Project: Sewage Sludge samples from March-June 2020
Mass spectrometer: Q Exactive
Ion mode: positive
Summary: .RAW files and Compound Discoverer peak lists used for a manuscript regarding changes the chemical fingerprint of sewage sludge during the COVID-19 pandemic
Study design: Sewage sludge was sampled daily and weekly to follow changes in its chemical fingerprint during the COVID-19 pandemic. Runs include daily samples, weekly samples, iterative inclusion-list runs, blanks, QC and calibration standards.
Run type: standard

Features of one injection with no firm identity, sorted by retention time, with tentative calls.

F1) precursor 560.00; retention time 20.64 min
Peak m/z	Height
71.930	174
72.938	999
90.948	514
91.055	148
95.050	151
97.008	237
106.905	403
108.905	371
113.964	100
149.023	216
Reads as inorganic or metal-containing ion. This scan alone may not settle the call. Estimated probability 0.78.

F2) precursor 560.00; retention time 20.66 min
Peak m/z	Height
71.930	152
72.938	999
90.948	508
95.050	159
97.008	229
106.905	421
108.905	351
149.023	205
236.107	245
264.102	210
Reads as inorganic or metal-containing ion. This scan alone may not settle the call. Estimated probability 0.78.

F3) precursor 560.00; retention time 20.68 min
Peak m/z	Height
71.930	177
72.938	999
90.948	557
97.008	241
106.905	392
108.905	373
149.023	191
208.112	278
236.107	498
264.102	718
Reads as inorganic or metal-containing ion. This scan alone may not settle the call. Estimated probability 0.78.

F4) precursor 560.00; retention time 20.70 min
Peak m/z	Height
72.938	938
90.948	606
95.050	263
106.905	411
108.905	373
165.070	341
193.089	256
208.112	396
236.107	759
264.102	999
Reads as inorganic or metal-containing ion. This scan alone may not settle the call. Estimated probability 0.78.

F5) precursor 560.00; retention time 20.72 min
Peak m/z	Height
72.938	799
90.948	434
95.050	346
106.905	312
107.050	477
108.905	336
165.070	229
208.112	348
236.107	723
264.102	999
Reads as inorganic or metal-containing ion. This scan alone may not settle the call. Estimated probability 0.78.

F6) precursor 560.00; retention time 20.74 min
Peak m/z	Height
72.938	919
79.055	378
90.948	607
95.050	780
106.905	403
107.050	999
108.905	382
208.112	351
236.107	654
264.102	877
Reads as inorganic or metal-containing ion. This scan alone may not settle the call. Estimated probability 0.78.

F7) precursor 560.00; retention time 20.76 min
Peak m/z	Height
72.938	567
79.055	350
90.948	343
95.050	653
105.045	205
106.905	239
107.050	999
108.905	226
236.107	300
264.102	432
Reads as inorganic or metal-containing ion. This scan alone may not settle the call. Estimated probability 0.78.

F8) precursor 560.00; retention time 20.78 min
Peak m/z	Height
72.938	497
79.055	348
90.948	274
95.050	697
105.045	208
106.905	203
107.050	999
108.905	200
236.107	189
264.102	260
Reads as inorganic or metal-containing ion. This scan alone may not settle the call. Estimated probability 0.78.

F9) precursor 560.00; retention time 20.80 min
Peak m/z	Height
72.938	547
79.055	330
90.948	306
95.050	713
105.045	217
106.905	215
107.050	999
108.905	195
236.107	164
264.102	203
Reads as inorganic or metal-containing ion. This scan alone may not settle the call. Estimated probability 0.78.

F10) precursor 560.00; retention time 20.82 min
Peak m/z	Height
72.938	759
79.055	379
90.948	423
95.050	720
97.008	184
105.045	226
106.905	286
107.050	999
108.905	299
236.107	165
Reads as inorganic or metal-containing ion. This scan alone may not settle the call. Estimated probability 0.78.

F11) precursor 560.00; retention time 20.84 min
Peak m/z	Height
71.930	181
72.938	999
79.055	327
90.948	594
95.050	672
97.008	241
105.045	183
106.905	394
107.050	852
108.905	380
Reads as inorganic or metal-containing ion. This scan alone may not settle the call. Estimated probability 0.78.

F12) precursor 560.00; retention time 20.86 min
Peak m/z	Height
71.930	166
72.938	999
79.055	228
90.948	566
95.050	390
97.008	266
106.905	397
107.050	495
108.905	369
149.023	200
Reads as inorganic or metal-containing ion. This scan alone may not settle the call. Estimated probability 0.78.

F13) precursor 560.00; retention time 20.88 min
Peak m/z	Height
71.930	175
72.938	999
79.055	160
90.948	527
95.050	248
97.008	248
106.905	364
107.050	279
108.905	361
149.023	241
Reads as inorganic or metal-containing ion. This scan alone may not settle the call. Estimated probability 0.78.

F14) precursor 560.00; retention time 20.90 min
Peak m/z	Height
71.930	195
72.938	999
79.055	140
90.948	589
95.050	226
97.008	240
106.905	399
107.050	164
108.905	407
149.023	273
Reads as inorganic or metal-containing ion. This scan alone may not settle the call. Estimated probability 0.78.

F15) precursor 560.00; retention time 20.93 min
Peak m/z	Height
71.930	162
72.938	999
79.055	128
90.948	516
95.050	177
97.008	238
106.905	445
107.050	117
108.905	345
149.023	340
Reads as inorganic or metal-containing ion. This scan alone may not settle the call. Estimated probability 0.78.
